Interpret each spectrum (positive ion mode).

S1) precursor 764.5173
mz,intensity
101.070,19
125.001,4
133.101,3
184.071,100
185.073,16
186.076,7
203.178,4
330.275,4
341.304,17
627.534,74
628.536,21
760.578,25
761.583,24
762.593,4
Ion formula probably C43H75NO8P+. Class: Glycerophospholipids. This scan alone may not settle the call. Estimated probability 0.85. Observed at 699 s.
Peak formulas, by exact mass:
- 184.071 C5H15NO4P+
- 330.275 C22H36NO+
- 341.304 C21H41O3+
- 627.534 C41H71O4+

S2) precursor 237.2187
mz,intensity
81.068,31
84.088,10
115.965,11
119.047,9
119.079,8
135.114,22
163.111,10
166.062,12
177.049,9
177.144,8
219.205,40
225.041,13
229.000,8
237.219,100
The ion is C16H29O+. This scan alone may not settle the call. Observed at 571 s.

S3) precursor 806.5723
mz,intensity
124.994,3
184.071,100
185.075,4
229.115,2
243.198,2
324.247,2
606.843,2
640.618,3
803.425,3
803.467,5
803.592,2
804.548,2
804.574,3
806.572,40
Likely the lipid PC 38:6 (C46H80NO8P, [M+H]+). Estimated probability 0.74. Observed at 562 s.
Peak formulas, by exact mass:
- 184.071 C5H15NO4P+

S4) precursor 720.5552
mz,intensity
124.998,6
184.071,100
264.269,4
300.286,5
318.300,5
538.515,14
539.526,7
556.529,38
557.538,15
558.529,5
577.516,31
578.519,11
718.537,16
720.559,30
Likely the lipid PC 31:0 (C39H78NO8P, [M+H]+). This scan alone may not settle the call. Estimated probability 0.74. Observed at 725 s.
Peak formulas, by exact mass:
- 124.998 C2H6O4P+
- 184.071 C5H15NO4P+
- 300.286 C18H38NO2+
- 318.300 C18H40NO3+
- 538.515 C34H68NO3+
- 577.516 C37H69O4+

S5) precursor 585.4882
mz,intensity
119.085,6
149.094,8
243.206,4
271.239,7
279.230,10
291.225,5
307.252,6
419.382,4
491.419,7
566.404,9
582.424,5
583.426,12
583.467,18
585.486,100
The ion is C38H65O4+. This scan alone may not settle the call. Observed at 732 s.

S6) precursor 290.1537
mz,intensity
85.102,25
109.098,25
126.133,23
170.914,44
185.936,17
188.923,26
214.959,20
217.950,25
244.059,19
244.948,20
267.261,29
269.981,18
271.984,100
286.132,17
Not annotated. Observed at 503 s.

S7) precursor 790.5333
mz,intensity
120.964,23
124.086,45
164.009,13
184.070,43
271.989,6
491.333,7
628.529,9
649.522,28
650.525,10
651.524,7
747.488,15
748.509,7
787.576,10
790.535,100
Ion formula probably C45H77NO8P+. Class: Glycerophospholipids. Estimated probability 0.74. Observed at 683 s.
Peak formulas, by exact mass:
- 164.009 C4H7NO4P+
- 184.070 C5H15NO4P+
- 747.488 C43H72O8P+ (C2H5N lost)
- 790.535 precursor

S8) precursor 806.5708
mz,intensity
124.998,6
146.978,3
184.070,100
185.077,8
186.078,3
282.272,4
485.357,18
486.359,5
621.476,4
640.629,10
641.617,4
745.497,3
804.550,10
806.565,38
C46H81NO8P+; most likely C46H80NO8P as [M+H]+. No structure assigned. Class: Glycerophospholipids. Estimated probability 0.85. Observed at 606 s.
Peak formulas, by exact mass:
- 124.998 C2H6O4P+
- 184.070 C5H15NO4P+
- 806.565 precursor

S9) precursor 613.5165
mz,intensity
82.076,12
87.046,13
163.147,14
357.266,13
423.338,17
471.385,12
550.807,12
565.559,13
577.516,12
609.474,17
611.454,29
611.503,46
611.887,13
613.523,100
By mass alone: 163.147 C12H19+. Observed at 854 s.

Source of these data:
Sample origin: Mus musculus
MS platform: maXis
Study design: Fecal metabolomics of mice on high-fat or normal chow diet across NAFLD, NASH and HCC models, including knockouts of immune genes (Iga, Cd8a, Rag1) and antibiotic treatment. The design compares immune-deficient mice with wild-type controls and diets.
Strain: C57Bl/6
Health: obese only
Genotype: wild type
Material: feces
Treatment: high-fat diet
Antibiotics: none
Method: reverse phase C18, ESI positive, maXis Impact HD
Time: 6 months
Extract: ethanol-water (9:1)
Dataset: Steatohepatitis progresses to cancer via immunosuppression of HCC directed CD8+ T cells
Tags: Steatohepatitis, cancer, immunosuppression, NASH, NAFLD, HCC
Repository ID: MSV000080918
